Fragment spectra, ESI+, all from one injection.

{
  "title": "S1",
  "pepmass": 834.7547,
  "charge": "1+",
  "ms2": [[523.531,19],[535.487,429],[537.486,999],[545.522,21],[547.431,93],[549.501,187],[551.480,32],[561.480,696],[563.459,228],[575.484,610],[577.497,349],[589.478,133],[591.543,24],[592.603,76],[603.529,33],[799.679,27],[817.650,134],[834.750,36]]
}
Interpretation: C52H100NO6+; most likely C52H96O6 as [M+NH4]+. No structure assigned. tR 1642 s.

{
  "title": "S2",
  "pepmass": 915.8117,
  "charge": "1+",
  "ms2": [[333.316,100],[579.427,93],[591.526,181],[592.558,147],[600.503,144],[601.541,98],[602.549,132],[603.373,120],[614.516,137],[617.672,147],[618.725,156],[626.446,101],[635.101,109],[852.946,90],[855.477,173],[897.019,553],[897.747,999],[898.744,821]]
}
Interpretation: Ion formula probably C57H107N2O6+. This ion alone may not settle the call. Much of the strong signal is not assigned to this ion. tR 1651 s.

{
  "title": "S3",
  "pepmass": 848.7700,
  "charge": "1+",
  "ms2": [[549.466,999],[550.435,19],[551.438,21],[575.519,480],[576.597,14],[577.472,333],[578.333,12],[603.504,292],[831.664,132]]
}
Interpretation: Ion formula probably C53H102NO6+. Much of the strong signal is not assigned to this ion. tR 1645 s.

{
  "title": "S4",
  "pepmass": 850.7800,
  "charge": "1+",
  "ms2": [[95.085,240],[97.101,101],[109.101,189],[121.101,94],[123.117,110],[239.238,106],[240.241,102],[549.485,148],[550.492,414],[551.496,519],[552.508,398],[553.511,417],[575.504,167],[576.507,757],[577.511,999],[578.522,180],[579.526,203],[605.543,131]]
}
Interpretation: Ion formula probably C53H102NO6+. The selected precursor is its M+2 isotope peak. tR 1655 s.

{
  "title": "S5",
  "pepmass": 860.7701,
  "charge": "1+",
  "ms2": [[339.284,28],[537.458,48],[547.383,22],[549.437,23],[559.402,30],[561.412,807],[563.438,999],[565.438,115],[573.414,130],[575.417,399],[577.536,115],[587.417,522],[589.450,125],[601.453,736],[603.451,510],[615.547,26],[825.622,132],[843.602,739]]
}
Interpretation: Ion formula probably C54H102NO6+. A better scan would help confirm this. Much of the strong signal is not assigned to this ion. tR 1645 s.

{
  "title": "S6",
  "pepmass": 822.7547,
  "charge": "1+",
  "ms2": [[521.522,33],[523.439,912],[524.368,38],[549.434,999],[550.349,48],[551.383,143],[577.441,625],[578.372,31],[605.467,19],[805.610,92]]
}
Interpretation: Ion formula probably C51H100NO6+. A better scan would help confirm this. Much of the strong signal is not assigned to this ion. tR 1645 s.

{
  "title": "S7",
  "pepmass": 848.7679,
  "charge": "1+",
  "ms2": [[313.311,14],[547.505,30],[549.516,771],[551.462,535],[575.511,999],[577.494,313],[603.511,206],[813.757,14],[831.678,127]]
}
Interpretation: Ion formula probably C53H102NO6+. tR 1653 s.

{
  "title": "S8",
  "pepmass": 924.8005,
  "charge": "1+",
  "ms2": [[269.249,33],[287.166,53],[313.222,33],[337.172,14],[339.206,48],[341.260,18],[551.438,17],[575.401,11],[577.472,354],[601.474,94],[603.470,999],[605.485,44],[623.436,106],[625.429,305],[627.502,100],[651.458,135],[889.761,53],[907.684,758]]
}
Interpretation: Ion formula probably C59H106NO6+. Much of the strong signal is not assigned to this ion. tR 1649 s.

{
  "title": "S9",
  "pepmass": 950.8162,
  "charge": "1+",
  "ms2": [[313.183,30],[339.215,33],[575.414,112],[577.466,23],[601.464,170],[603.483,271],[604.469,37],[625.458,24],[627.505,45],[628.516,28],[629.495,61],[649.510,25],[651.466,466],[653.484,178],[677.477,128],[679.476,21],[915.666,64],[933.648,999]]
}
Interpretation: Ion formula probably C61H108NO6+. Much of the strong signal is not assigned to this ion. tR 1643 s.

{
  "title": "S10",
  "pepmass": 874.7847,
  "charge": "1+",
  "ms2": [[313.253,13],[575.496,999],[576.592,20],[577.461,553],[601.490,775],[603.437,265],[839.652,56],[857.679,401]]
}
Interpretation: Ion formula probably C55H104NO6+. Much of the strong signal is not assigned to this ion. tR 1649 s.

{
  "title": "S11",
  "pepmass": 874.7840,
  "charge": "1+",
  "ms2": [[313.299,18],[573.513,18],[575.542,785,"C38H71O3+"],[577.521,774,"C37H69O4+"],[601.535,999],[603.517,86],[839.722,67],[857.742,451]]
}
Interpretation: Ion formula probably C55H104NO6+. tR 1657 s.

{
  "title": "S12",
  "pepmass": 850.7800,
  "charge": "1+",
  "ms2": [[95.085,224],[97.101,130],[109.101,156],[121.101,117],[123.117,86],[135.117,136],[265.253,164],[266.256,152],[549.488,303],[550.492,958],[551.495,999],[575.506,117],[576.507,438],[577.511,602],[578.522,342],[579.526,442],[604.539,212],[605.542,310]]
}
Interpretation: By mass alone: 135.117 C10H15+, 123.117 C9H15+, 121.101 C9H13+, 109.101 C8H13+, 97.101 C7H13+, 95.085 C7H11+. tR 1646 s.

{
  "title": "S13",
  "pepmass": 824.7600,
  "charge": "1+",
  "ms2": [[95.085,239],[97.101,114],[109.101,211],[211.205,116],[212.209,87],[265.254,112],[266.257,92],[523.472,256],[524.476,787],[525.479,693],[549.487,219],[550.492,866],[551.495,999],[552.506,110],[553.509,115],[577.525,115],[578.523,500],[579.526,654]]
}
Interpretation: Composition C51H100NO6+; not identified further. The selected precursor is its M+2 isotope peak. tR 1651 s.

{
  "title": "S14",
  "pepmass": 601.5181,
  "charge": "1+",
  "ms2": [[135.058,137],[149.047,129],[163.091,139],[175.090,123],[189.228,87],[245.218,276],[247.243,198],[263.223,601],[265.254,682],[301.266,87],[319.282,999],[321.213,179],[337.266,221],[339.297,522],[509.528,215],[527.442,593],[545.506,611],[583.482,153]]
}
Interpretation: Ion formula probably C39H69O4+. A better scan would help confirm this. tR 1656 s.

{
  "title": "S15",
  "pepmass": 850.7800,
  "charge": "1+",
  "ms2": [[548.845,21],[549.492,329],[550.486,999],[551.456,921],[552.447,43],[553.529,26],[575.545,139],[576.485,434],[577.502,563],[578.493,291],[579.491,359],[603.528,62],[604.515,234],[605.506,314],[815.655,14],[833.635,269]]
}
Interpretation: Ion formula probably C53H102NO6+. The selected precursor is its M+2 isotope peak. tR 1647 s.

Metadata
Source: Homo sapiens
Instrument: LTQ Velos ETD
Clinical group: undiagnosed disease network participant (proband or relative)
Material: blood plasma
Method: LC-MS/MS lipidomics, positive mode
Data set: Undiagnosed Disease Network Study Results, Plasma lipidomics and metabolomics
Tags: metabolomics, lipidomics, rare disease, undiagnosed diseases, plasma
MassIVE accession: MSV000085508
